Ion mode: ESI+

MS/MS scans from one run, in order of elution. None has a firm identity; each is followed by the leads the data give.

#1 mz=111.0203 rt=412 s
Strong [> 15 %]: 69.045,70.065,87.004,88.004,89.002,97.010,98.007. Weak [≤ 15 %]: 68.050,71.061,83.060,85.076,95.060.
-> Unknown.

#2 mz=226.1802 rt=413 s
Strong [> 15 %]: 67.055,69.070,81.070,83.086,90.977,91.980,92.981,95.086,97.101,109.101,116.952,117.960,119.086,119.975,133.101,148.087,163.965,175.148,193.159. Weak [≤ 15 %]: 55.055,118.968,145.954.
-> Ion formula probably C13H24NO2+. This scan alone may not settle the call.

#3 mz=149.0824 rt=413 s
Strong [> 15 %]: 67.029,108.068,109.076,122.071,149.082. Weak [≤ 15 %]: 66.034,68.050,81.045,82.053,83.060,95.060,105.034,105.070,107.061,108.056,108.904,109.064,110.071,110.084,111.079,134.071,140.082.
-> C7H9N4+; most likely C7H8N4 as [M+H]+. No structure assigned. (p = 0.79).
Structure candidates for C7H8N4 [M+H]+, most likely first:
- (2,6-dimethylpyrimidin-4-yl)cyanamide, Cc1cc(NC#N)nc(C)n1 40%
- (4,6-Dimethylpyrimidin-2-yl)cyanamide, Cc1cc(C)nc(NC#N)n1 14%
- 5,7-dimethyl-[1,2,4]triazolo[1,5-a]pyrimidine, Cc1cc(C)n2ncnc2n1 10%
- not listed 36%
Fragment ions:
- 149.082: precursor
- 122.071: C6H8N3+
- 110.071: C5H8N3+
- 109.076: C6H9N2+
- 108.068: C6H8N2+•
- 108.056: C5H6N3+
- 107.061: C6H7N2+
- 95.060: C5H7N2+
- 83.060: C4H7N2+
- 81.045: C4H5N2+
- 67.029: C3H3N2+
- 66.034: C4H4N+
